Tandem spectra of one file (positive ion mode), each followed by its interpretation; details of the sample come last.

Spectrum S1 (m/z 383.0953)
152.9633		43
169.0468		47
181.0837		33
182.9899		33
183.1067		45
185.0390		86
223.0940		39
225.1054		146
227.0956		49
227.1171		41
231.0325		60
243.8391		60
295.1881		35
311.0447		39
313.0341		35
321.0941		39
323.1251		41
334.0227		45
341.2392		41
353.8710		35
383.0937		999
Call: Tentative composition C15H20NaO10+. A better scan would help confirm this. Elutes at 1.7 min.

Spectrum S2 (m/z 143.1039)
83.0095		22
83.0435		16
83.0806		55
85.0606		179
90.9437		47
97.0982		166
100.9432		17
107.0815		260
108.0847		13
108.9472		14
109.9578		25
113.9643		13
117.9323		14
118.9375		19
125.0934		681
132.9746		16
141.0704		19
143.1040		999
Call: Tentative composition C6H16NaO2+. Another ion of the same compound would help confirm this. Elutes at 1.4 min.
Peak assignments: 143.1040: C6H16NaO2+ precursor; 125.0934: C6H14NaO+ (loss of H2O)

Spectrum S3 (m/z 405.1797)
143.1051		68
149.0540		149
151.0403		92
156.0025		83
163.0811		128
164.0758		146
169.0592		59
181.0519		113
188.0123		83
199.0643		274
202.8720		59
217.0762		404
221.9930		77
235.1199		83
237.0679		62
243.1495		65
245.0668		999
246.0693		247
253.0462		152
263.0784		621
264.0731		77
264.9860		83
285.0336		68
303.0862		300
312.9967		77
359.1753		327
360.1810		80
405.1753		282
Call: Tentative composition C24H25N2O4+. A better scan would help confirm this. Elutes at 1.5 min.
Peak assignments: 405.1753: C24H25N2O4+ precursor; 359.1753: C23H23N2O2+ (loss of CH2O2); 263.0784: C16H11N2O2+; 253.0462: C15H9O4+; 243.1495: C15H19N2O+; 217.0762: C15H9N2+; 169.0592: C7H9N2O3+; 149.0540: C4H9N2O4+; 143.1051: C8H15O2+

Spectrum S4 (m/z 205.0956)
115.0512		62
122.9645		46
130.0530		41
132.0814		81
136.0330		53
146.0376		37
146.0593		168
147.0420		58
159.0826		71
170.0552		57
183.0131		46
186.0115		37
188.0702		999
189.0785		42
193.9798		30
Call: Likely Tryptophan, NC(Cc1c[nH]c2ccccc12)C(=O)O (C11H12N2O2, [M+H]+). Elutes at 1.3 min.
Peak assignments: 188.0702: C11H10NO2+ (loss of NH3); 147.0420: C9H7O2+ (loss of C2H6N2); 146.0593: C9H8NO+ (loss of C2H5NO); 132.0814: C9H10N+ (loss of C2H3NO2); 115.0512: C4H7N2O2+ (loss of C7H6)
Structure candidates for C11H12N2O2 [M+H]+, most likely first: 0.74 Tryptophan, NC(Cc1c[nH]c2ccccc12)C(=O)O; 0.26 something else

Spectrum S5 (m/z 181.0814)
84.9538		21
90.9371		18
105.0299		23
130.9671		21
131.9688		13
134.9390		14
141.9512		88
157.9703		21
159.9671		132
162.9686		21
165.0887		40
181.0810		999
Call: Reads as inorganic or metal-containing ion. A better scan would help confirm this. Elutes at 1.7 min.

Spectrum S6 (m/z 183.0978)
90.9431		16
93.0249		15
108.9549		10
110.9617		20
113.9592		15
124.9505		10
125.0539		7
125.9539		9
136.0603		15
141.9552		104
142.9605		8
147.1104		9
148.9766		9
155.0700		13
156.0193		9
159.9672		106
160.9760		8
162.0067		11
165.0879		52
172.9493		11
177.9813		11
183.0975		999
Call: Reads as inorganic or metal-containing ion. Elutes at 1.4 min.

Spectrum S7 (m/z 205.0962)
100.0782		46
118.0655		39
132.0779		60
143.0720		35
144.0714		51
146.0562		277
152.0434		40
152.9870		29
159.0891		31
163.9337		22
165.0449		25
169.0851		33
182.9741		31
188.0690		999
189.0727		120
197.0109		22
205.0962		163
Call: Likely Tryptophan, NC(Cc1c[nH]c2ccccc12)C(=O)O (C11H12N2O2, [M+H]+). A better scan would help confirm this. Elutes at 1.3 min.
Peak assignments: 205.0962: C11H13N2O2+ precursor; 188.0690: C11H10NO2+ (loss of NH3)
Structure candidates for C11H12N2O2 [M+H]+, most likely first: 0.72 Tryptophan, NC(Cc1c[nH]c2ccccc12)C(=O)O; 0.28 something else

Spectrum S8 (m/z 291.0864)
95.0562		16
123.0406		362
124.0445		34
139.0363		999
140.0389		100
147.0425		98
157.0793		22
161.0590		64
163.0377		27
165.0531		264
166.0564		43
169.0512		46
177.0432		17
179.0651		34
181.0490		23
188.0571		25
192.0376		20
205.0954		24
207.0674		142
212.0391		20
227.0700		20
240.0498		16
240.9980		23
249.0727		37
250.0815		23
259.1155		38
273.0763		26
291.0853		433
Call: The ion is C15H15O6+. A better scan would help confirm this. Some main peaks are unassigned, so the spectrum may be mixed. Elutes at 2.1 min.

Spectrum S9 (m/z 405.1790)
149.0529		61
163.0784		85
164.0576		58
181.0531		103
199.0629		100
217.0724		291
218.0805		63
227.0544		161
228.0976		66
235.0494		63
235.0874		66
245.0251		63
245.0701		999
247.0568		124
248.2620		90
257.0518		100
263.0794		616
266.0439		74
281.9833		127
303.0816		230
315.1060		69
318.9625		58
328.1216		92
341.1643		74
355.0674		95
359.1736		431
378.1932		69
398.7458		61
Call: Tentative composition C24H25N2O4+. A better scan would help confirm this. Elutes at 1.5 min.
Peak assignments: 359.1736: C23H23N2O2+ (loss of CH2O2); 341.1643: C23H21N2O+ (loss of CH2O2 + H2O); 266.0439: C15H8NO4+; 263.0794: C16H11N2O2+; 257.0518: C13H9N2O4+; 245.0701: C16H9N2O+; 235.0874: C15H11N2O+; 218.0805: C12H12NO3+

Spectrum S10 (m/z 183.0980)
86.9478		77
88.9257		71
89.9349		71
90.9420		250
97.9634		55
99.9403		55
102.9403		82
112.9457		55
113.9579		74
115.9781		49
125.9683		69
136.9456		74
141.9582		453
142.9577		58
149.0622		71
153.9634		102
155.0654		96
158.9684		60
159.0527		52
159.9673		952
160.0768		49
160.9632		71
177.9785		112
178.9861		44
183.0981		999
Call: Reads as inorganic or metal-containing ion. Elutes at 1.4 min.

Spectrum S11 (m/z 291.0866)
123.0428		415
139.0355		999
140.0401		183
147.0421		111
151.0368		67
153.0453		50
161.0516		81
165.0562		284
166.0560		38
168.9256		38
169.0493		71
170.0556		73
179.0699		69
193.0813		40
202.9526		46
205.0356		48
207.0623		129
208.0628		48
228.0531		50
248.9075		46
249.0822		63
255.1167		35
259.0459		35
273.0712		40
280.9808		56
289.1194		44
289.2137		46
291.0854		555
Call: The ion is C15H15O6+. A better scan would help confirm this. Elutes at 2.0 min.

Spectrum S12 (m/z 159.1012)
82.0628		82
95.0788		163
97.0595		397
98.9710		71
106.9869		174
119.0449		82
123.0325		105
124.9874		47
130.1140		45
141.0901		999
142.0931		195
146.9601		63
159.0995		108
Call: The ion is C8H15O3+. A better scan would help confirm this. Elutes at 1.7 min.

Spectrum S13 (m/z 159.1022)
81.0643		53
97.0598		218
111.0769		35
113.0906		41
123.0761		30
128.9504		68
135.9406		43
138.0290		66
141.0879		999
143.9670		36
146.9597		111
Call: The ion is C8H15O3+. A better scan would help confirm this. Elutes at 1.7 min.

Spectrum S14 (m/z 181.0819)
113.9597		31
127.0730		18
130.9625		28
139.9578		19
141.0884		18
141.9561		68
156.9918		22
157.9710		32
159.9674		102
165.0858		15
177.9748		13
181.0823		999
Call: Reads as inorganic or metal-containing ion. A better scan would help confirm this. Elutes at 1.7 min.

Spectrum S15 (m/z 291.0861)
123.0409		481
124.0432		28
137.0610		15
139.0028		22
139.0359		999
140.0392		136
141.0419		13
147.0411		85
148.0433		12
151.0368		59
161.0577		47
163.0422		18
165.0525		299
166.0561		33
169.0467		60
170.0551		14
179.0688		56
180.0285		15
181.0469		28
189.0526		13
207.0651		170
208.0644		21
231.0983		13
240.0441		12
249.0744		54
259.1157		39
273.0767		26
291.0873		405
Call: The ion is C15H15O6+. A better scan would help confirm this. Some main peaks are unassigned, so the spectrum may be mixed. Elutes at 2.1 min.

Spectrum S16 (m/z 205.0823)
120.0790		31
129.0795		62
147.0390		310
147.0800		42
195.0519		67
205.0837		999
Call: Tentative composition C10H14NaO3+. A better scan would help confirm this. Elutes at 2.0 min.

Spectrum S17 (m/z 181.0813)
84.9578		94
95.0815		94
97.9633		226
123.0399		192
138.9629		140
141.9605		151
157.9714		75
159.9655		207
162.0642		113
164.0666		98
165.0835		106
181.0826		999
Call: Tentative composition C8H14NaO3+. Another ion of the same compound would help confirm this. Elutes at 1.6 min.

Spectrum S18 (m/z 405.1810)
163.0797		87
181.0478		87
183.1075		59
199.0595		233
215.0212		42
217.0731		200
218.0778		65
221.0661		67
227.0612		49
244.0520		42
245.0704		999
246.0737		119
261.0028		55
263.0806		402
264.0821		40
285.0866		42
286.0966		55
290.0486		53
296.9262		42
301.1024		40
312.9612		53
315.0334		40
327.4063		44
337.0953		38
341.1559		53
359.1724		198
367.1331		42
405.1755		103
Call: Tentative composition C24H25N2O4+. A better scan would help confirm this. Elutes at 1.5 min.
Peak assignments: 405.1755: C24H25N2O4+ precursor; 359.1724: C23H23N2O2+ (loss of CH2O2); 285.0866: C15H13N2O4+; 263.0806: C16H11N2O2+; 245.0704: C16H9N2O+; 181.0478: C9H9O4+

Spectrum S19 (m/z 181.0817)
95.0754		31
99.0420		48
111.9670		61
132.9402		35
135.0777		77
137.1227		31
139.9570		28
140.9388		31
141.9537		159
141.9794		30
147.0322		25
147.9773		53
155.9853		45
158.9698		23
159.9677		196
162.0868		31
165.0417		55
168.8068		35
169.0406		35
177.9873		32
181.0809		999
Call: Reads as inorganic or metal-containing ion. A better scan would help confirm this. Elutes at 1.6 min.

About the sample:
Organism or sample type: Homo sapiens
Instrument: maXis
Study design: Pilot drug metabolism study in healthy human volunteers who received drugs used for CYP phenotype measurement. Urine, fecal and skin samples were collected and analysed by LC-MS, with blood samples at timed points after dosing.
Clinical group: healthy
Material: skin
Data set: DrugMetabolism
